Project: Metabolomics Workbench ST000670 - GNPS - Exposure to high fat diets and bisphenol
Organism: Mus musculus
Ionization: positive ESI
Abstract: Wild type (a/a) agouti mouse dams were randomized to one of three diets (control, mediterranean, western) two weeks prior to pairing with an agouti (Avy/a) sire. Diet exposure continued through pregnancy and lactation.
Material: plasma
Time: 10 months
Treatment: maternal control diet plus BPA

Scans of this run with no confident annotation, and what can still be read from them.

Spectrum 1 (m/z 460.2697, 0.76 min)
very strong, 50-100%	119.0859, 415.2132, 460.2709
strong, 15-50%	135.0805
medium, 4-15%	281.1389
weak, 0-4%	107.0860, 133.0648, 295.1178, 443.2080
Tentative composition C26H38NO6+. Estimated probability 0.59.
Peak assignments: 119.0859 = C9H11+; 135.0805 = C9H11O+; 281.1389 = C15H21O5+; 415.2132 = C24H31O6+ (loss of C2H7N); 460.2709 = precursor

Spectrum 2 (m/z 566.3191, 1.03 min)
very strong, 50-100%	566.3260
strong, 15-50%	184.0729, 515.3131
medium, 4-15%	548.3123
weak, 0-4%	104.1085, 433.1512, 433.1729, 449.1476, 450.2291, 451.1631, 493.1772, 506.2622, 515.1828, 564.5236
A weak lead: LPC 20:4, C28H50NO7P, [M+Na]+. A better scan would help confirm this. Estimated probability 0.62.
Peak assignments: 548.3123 = C28H48NNaO6P+ (loss of H2O); 566.3260 = precursor

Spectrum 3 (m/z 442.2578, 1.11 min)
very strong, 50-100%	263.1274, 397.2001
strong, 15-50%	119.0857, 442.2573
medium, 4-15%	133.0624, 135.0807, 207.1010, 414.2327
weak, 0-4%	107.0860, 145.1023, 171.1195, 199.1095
Tentative composition C26H36NO5+. Estimated probability 0.56.
Peak assignments: 119.0857 = C9H11+; 135.0807 = C9H11O+; 207.1010 = C12H15O3+; 263.1274 = C15H19O4+; 397.2001 = C24H29O5+ (loss of C2H7N); 442.2573 = precursor

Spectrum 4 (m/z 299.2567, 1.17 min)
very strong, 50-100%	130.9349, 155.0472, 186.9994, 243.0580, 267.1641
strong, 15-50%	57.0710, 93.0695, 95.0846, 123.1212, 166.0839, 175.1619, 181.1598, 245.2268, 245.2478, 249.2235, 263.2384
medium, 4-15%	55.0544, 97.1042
Tentative composition C18H35O3+. A better scan would help confirm this.

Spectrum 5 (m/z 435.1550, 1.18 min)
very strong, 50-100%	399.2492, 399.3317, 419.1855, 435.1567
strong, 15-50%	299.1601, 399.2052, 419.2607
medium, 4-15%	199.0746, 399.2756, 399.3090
Tentative composition C22H28O7P+. Possibly formed in the source. Much of the strong signal is not assigned to this ion.

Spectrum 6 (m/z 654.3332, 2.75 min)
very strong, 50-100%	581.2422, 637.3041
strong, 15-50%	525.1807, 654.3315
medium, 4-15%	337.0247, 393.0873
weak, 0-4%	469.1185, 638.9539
[M+NH4]+ of C33H50O8P2; best candidate, uncertain: CC(C)(C)c1ccc(OP2(=O)OCC3(CO2)COP(=O)(Oc2ccc(C(C)(C)C)cc2C(C)(C)C)OC3)c(C(C)(C)C)c1. Estimated probability 0.63.
Peak assignments: 393.0873 = C15H23O8P2+; 525.1807 = C25H35O8P2+; 581.2422 = C29H43O8P2+ (loss of C4H11N); 637.3041 = C33H51O8P2+ (loss of NH3); 654.3315 = precursor
Possible structures for C33H50O8P2 [M+NH4]+ (probability): CC(C)(C)c1ccc(OP2(=O)OCC3(CO2)COP(=O)(Oc2ccc(C(C)(C)C)cc2C(C)(C)C)OC3)c(C(C)(C)C)c1 0.63; none of these 0.37

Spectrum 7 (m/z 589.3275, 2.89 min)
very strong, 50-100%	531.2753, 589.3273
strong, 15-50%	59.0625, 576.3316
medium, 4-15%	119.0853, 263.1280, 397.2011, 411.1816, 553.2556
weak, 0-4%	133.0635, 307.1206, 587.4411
Tentative composition C35H45N2O6+. Another ion of the same compound would help confirm this. Estimated probability 0.86.
Peak assignments: 119.0853 = C9H11+; 263.1280 = C15H19O4+; 397.2011 = C24H29O5+; 411.1816 = C24H27O6+; 531.2753 = C33H39O6+ (loss of C2H6N2); 589.3273 = precursor

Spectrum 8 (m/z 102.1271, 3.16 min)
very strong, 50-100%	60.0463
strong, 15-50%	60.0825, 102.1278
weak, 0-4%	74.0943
Tentative composition C6H16N+. Much of the strong signal is not assigned to this ion.

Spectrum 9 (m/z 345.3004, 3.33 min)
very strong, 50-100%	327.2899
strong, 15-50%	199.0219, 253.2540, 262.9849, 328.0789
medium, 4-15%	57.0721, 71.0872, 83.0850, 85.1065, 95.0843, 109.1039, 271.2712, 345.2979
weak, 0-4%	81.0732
C20H41O4+; most likely C20H40O4 as [M+H]+. No structure assigned. Likely class: Glycerolipids. A better scan would help confirm this. Estimated probability 0.91.
Peak assignments: 83.0850 = C6H11+; 253.2540 = C17H33O+ (loss of C3H8O3); 327.2899 = C20H39O3+ (loss of H2O); 345.2979 = precursor

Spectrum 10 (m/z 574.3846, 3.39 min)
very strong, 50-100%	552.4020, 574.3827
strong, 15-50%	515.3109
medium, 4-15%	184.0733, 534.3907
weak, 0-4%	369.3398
The ion is C28H58NNaO7P+. Much of the strong signal is not assigned to this ion.

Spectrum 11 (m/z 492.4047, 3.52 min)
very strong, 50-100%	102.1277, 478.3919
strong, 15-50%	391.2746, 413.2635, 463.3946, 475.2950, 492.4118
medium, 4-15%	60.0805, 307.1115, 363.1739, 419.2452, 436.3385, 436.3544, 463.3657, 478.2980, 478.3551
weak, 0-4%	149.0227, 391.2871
Tentative composition C30H54NO4+. Estimated probability 0.50.
Peak assignments: 60.0805 = C3H10N+; 102.1277 = C6H16N+; 478.3919 = C29H52NO4+ (loss of CH2)

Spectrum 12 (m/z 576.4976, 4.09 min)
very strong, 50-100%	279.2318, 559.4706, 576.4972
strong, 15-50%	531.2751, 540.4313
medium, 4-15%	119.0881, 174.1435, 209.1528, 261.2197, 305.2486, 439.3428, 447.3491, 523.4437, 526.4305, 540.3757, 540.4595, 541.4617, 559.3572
C36H66NO4+; most likely C36H62O4 as [M+NH4]+. No structure assigned. A better scan would help confirm this. Estimated probability 0.71.
Peak assignments: 209.1528 = C13H21O2+; 261.2197 = C18H29O+; 279.2318 = C18H31O2+; 305.2486 = C20H33O2+; 447.3491 = C28H47O4+; 541.4617 = C36H61O3+ (loss of H2O + NH3); 559.4706 = C36H63O4+ (loss of NH3); 576.4972 = precursor

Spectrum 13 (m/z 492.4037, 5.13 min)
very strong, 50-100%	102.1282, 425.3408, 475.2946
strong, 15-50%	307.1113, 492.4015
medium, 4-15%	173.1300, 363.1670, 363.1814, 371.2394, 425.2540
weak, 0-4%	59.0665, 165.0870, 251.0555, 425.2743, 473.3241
Tentative composition C30H54NO4+. A better scan would help confirm this. Estimated probability 0.71.
Peak assignments: 102.1282 = C6H16N+; 425.3408 = C29H45O2+ (loss of CH9NO2); 492.4015 = precursor

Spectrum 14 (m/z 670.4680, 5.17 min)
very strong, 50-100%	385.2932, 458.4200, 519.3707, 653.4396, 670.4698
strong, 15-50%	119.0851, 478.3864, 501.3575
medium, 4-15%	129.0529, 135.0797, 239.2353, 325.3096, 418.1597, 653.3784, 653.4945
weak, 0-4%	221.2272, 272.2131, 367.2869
Tentative composition C40H64NO7+. Estimated probability 0.62.
Peak assignments: 119.0851 = C9H11+; 135.0797 = C9H11O+; 325.3096 = C21H41O2+; 385.2932 = C22H41O5+; 458.4200 = C27H56NO4+; 501.3575 = C31H49O5+; 653.4396 = C40H61O7+ (loss of NH3); 670.4698 = precursor

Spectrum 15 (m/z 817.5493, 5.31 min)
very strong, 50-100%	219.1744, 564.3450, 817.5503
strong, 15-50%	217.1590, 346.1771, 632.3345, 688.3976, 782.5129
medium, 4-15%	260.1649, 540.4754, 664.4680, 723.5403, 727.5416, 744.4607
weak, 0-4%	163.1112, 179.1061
C48H73N4O7+; most likely C48H69N3O7 as [M+NH4]+. No structure assigned. Likely class: Benzene and substituted derivatives. Estimated probability 0.74.
Peak assignments: 217.1590 = C15H21O+; 219.1744 = C15H23O+; 260.1649 = C16H22NO2+; 346.1771 = C18H24N3O4+; 564.3450 = C33H46N3O5+; 632.3345 = C36H46N3O7+; 664.4680 = C40H62N3O5+; 688.3976 = C40H54N3O7+; 744.4607 = C44H62N3O7+ (loss of C4H11N); 782.5129 = C48H68N3O6+ (loss of H2O + NH3); 817.5503 = precursor
Possible structures for C48H69N3O7 [M+NH4]+ (probability): CC(C)(C)c1cc(Cn2c(=O)n(Cc3cc(C(C)(C)C)c(O)c(C(C)(C)C)c3)c(=O)n(C(O)c3cc(C(C)(C)C)c(O)c(C(C)(C)C)c3)c2=O)cc(C(C)(C)C)c1O (in silico) 0.12; CC(C)(C)c1cc(Cn2c(=O)n(Cc3cc(C(C)(C)C)c(O)c(C(C)(C)C)c3)c(=O)n(Cc3cc(C(C)(C)C)c(O)c(C(C)(C)CO)c3)c2=O)cc(C(C)(C)C)c1O (in silico) 0.04; none of these 0.84

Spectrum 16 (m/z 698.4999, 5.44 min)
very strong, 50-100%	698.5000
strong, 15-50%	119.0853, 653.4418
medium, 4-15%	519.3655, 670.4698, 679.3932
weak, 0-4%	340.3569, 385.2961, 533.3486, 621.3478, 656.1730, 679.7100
Precursor loses C2H7N to 653.4418. Fragments with one fitting formula: 119.0853 C9H11+. Candidate ion formulas, none certain: C42H68NO7+ (66% of fragment height).

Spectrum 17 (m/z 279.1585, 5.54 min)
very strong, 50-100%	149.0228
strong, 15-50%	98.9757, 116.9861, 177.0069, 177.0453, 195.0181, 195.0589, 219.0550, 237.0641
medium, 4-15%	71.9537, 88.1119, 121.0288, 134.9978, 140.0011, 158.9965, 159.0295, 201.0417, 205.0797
C16H23O4+; most likely C16H22O4 as [M+H]+. No structure assigned. Much of the strong signal is not assigned to this ion.

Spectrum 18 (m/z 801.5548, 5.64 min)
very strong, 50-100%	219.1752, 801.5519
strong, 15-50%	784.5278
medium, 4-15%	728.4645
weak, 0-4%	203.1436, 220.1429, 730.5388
[M+NH4]+ of C48H69N3O6; best candidate, uncertain: Irganox 3114, CC(C)(C)c1cc(Cn2c(=O)n(Cc3cc(C(C)(C)C)c(O)c(C(C)(C)C)c3)c(=O)n(Cc3cc(C(C)(C)C)c(O)c(C(C)(C)C)c3)c2=O)cc(C(C)(C)C)c1O. Likely class: Benzene and substituted derivatives. Estimated probability 0.66.
Peak assignments: 219.1752 = C15H23O+; 728.4645 = C44H62N3O6+ (loss of C4H11N); 784.5278 = C48H70N3O6+ (loss of NH3); 801.5519 = precursor
Possible structures for C48H69N3O6 [M+NH4]+ (probability): Irganox 3114, CC(C)(C)c1cc(Cn2c(=O)n(Cc3cc(C(C)(C)C)c(O)c(C(C)(C)C)c3)c(=O)n(Cc3cc(C(C)(C)C)c(O)c(C(C)(C)C)c3)c2=O)cc(C(C)(C)C)c1O 0.66; none of these 0.34

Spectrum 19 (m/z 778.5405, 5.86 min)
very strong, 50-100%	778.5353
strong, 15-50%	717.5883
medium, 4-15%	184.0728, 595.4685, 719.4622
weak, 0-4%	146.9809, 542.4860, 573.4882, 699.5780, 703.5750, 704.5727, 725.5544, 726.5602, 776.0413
Tentative composition C44H77NO8P+. Likely class: Glycerophospholipids. Estimated probability 0.70.
Peak assignments: 184.0728 = C5H15NO4P+; 573.4882 = C37H65O4+; 719.4622 = C41H68O8P+ (loss of C3H9N); 778.5353 = precursor

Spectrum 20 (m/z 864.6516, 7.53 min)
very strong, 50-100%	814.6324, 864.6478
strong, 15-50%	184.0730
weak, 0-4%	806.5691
Probably PC 42:5, C50H90NO8P, as [M+H]+. Estimated probability 0.74.
Peak assignments: 184.0730 = C5H15NO4P+; 814.6324 = C46H89NO8P+ (loss of C4H2); 864.6478 = precursor

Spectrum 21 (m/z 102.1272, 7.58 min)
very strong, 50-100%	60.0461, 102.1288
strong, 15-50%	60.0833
Tentative composition C6H16N+.

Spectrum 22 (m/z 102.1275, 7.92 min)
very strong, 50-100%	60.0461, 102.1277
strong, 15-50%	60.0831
Tentative composition C6H16N+.

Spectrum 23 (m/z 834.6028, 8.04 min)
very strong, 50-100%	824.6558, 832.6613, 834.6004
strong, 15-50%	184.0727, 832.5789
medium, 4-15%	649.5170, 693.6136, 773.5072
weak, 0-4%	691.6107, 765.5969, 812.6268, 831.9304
Tentative composition C48H85NO8P+.

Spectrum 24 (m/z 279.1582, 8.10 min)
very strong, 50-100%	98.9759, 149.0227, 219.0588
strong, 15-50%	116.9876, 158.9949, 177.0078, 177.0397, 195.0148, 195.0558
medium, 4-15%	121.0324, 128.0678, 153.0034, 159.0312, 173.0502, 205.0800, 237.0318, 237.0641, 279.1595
The ion is C16H23O4+. Possibly formed in the source. Much of the strong signal is not assigned to this ion.

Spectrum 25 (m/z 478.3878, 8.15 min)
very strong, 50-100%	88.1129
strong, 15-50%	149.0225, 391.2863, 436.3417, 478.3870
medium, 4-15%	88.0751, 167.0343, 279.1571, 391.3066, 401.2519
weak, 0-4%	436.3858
Tentative composition C29H52NO4+. Estimated probability 0.83.
Peak assignments: 88.0751 = C4H10NO+; 88.1129 = C5H14N+; 149.0225 = C8H5O3+; 167.0343 = C8H7O4+; 391.2863 = C24H39O4+ (loss of C5H13N); 436.3417 = C26H46NO4+ (loss of C3H6); 478.3870 = precursor
